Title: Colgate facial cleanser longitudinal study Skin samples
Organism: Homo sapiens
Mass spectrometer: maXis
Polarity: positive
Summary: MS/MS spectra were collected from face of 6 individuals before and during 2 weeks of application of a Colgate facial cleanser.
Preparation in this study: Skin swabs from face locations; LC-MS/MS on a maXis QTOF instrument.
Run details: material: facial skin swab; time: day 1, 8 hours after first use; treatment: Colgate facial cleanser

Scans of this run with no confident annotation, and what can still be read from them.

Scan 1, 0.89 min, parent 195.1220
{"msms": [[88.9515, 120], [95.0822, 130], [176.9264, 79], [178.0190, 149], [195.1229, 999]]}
Tentative composition C8H19O5+. This scan alone may not settle the call.

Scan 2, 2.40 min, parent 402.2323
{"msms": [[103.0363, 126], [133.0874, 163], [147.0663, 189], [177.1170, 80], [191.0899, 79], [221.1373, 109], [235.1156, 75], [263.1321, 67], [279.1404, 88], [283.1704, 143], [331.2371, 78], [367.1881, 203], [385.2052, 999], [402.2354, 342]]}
Mass differences fit NH3 to 385.2052.

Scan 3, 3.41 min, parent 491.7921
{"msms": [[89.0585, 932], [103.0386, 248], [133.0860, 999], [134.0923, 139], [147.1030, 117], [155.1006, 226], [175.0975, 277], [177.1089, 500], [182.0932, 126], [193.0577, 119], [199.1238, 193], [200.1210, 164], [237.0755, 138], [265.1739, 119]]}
Small ions: 103.0386 C4H7O3+, 89.0585 C4H9O2+. Possible markers: 89.0585 (polyethylene glycol unit).

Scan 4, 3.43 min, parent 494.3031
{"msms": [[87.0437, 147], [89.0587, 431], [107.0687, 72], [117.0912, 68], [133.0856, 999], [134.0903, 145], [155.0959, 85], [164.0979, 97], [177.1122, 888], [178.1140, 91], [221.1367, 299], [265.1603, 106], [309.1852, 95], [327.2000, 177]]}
Small ions: 89.0587 C4H9O2+, 87.0437 C4H7O2+. Possible markers: 89.0587 (polyethylene glycol unit).

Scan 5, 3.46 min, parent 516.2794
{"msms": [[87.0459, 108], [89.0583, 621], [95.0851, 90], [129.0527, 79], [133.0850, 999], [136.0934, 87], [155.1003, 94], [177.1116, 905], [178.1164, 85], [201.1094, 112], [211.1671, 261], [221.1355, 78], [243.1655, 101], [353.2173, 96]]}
Tentative composition C25H42NO10+. Confidence 0.58.
Annotated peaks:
353.2173 = C16H33O8+
177.1116 = C8H17O4+
133.0850 = C6H13O3+
95.0851 = C7H11+
89.0583 = C4H9O2+

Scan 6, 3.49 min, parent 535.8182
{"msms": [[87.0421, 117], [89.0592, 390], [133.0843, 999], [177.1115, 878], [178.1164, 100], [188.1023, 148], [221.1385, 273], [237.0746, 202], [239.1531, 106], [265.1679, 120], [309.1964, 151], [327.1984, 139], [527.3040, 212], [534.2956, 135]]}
Small ions: 89.0592 C4H9O2+. Possible markers: 89.0592 (polyethylene glycol unit).

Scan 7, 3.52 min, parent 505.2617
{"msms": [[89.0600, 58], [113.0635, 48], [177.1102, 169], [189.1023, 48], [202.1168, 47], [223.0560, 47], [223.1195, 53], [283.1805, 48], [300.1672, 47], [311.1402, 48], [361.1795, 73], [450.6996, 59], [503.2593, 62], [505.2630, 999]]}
Tentative composition C25H37N4O7+. This spectrum alone may not be enough to confirm it. Confidence 0.62.
Structure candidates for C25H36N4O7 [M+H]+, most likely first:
CCC(C)C(N)C(=O)NC(Cc1ccccc1)C(=O)NC(CCC(=O)O)C(=O)N1CCCC1C(=O)O (in silico) 10%
other 90%
Annotated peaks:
283.1805 = C18H23N2O+
223.1195 = C10H15N4O2+
223.0560 = C6H11N2O7+
202.1168 = C8H16N3O3+
189.1023 = C11H13N2O+

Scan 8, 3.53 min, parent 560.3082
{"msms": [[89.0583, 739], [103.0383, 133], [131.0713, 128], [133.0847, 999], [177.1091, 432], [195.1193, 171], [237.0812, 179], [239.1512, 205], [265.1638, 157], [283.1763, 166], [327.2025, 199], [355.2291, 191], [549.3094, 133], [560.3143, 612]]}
Small ions: 103.0383 C4H7O3+, 89.0583 C4H9O2+. Possible markers: 89.0583 (polyethylene glycol unit).

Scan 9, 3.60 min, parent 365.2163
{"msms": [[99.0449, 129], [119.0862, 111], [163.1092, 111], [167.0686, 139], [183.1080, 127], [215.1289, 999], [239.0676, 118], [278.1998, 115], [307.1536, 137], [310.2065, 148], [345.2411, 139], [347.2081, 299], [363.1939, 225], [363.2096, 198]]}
Small ions: 119.0862 C9H11+, 99.0449 C5H7O2+. Candidate ion formulas, none certain: C18H29N4O4+, score 0.19.

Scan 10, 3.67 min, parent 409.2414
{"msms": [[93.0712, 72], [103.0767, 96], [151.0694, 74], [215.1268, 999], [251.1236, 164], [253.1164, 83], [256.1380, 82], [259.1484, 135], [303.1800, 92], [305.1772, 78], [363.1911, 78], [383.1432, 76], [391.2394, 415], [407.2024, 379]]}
Ion formula C19H37O9+; adduct and structure open. This scan alone may not settle the call.

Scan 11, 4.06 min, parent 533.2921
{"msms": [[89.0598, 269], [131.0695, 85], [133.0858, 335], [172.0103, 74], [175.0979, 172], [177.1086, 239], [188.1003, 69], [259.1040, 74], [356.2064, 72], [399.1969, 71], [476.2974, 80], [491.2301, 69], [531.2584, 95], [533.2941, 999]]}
Tentative composition C24H46NaO11+. This spectrum alone may not be enough to confirm it.

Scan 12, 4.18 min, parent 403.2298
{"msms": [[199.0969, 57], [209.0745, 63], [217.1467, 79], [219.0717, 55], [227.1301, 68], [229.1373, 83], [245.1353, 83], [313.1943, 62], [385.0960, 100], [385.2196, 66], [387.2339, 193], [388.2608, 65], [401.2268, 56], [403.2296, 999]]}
Tentative composition C18H36NaO8+.

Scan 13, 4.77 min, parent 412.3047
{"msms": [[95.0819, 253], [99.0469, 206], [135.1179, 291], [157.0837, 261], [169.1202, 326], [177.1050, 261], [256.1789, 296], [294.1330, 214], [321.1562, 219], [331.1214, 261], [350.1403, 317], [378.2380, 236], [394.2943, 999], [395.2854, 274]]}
Tentative composition C23H42NO5+. Some main peaks are unassigned, so the spectrum may be mixed.

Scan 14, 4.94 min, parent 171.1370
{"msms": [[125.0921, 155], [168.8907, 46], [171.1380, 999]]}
Tentative composition C10H19O2+. Possibly formed in the source.

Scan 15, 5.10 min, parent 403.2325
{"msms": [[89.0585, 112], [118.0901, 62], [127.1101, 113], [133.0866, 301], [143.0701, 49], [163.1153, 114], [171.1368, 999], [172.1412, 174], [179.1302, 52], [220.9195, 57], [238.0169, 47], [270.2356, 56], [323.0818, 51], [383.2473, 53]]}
Tentative composition C20H35O8+. Confidence 0.60.
Annotated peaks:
171.1368 = C10H19O2+
143.0701 = C7H11O3+
133.0866 = C6H13O3+
89.0585 = C4H9O2+

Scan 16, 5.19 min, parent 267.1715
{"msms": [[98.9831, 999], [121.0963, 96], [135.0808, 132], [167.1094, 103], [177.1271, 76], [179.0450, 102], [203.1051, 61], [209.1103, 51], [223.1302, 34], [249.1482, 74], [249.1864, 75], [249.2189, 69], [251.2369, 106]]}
Tentative composition C12H28O4P+. Confidence 0.89.
Annotated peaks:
177.1271 = C12H17O+ (H11O3P lost)
135.0808 = C9H11O+
98.9831 = H4O4P+

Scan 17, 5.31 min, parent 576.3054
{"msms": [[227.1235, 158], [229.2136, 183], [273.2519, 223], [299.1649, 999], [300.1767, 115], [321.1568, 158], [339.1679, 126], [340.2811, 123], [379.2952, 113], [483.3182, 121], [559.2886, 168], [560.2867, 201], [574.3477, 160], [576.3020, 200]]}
Tentative composition C24H50NO12S+. Another ion of the same compound would help confirm this. Confidence 0.72.
Annotated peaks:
576.3020 = precursor
483.3182 = C23H47O10+ (CH3NO2S lost)

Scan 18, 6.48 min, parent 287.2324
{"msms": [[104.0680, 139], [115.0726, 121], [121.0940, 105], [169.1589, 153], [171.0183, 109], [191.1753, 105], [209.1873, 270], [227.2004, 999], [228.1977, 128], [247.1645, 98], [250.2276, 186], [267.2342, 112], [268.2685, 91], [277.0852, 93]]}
Ion formula C18H32NaO+; adduct and structure open. Another ion of the same compound would help confirm this. Some main peaks are unassigned, so the spectrum may be mixed.

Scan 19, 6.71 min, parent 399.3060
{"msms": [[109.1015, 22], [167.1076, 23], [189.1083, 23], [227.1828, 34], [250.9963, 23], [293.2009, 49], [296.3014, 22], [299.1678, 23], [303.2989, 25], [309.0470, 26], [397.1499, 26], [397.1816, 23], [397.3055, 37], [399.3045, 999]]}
Tentative composition C21H44NaO5+. Another ion of the same compound would help confirm this.

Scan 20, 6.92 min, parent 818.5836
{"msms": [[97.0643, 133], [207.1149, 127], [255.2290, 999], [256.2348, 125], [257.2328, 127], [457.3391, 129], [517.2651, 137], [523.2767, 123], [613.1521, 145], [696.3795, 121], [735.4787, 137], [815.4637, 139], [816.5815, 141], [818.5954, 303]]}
Ion formula C40H84NO15+; adduct and structure open. This scan alone may not settle the call. Some main peaks are unassigned, so the spectrum may be mixed.

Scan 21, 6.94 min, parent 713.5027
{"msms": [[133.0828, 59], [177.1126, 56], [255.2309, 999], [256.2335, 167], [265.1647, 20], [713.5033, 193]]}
Likely CCCCCCCCCCCCCC(=O)OCCOCCOCCOCCOCCOCCOCCOCCOCCOCCOCCO or a close isomer (C36H72O13, [M+H]+). Confidence 0.71.
Structure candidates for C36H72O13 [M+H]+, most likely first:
CCCCCCCCCCCCCC(=O)OCCOCCOCCOCCOCCOCCOCCOCCOCCOCCOCCO 71%
other 29%
Annotated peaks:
713.5033 = precursor
255.2309 = C16H31O2+
177.1126 = C8H17O4+

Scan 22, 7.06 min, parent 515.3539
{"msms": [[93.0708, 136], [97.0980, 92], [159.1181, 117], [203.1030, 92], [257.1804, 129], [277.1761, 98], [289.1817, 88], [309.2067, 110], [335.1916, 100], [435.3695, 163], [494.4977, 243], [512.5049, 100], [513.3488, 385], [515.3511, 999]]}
Small ions: 93.0708 C7H9+.

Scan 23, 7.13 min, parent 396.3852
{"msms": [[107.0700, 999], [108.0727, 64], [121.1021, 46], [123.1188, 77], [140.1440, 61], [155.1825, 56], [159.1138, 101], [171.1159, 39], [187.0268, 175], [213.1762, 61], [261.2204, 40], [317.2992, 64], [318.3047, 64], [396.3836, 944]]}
Small ions: 140.1440 C9H18N+, 107.0700 C4H11O3+.

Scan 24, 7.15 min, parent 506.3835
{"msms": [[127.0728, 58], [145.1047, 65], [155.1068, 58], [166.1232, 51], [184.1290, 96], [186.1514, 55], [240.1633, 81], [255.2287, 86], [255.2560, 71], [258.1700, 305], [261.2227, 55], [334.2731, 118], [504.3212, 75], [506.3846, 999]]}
Tentative composition C30H52NO5+.

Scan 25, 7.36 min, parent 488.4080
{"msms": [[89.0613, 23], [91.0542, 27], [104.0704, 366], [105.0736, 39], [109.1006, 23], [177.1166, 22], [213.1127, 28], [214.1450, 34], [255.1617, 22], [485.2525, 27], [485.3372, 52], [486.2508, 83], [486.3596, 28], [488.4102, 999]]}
Candidate ion formulas, none certain: C31H54NO3+, score 0.52. If C31H54NO3+: peaks explained: 214.1450 C11H20NO3+, 109.1006 C8H13+, 104.0704 C4H10NO2+, 91.0542 C7H7+.

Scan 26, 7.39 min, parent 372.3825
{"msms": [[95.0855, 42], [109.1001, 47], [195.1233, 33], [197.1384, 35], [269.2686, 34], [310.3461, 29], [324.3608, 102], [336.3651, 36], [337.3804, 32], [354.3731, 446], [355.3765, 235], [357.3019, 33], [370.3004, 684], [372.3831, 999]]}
Tentative composition C23H50NO2+.

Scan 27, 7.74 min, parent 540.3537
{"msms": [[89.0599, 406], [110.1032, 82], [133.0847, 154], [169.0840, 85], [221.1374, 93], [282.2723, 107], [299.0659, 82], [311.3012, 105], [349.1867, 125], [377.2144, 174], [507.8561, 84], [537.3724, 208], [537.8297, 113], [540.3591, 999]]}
Small ions: 89.0599 C4H9O2+. Possible markers: 89.0599 (polyethylene glycol unit).

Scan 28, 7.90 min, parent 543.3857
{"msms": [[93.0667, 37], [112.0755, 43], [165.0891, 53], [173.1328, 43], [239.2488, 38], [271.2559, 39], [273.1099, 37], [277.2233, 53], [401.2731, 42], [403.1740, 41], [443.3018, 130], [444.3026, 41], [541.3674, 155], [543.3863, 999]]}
Small ions: 173.1328 C13H17+.

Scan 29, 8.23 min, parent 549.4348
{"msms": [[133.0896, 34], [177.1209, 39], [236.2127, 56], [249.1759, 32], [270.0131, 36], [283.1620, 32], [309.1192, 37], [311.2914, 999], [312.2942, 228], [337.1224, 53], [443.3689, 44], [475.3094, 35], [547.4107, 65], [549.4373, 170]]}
Likely formula C30H60O8 ([M+H]+, ion C30H61O8+). This scan alone may not settle the call. Confidence 0.77.
Structure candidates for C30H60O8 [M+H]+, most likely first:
CCCCCCCCCCCCCCCCCC(=O)OCCOCCOCCOCCOCCOCCO 26%
other 74%
Annotated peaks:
549.4373 = precursor
443.3689 = C26H51O5+
311.2914 = C20H39O2+
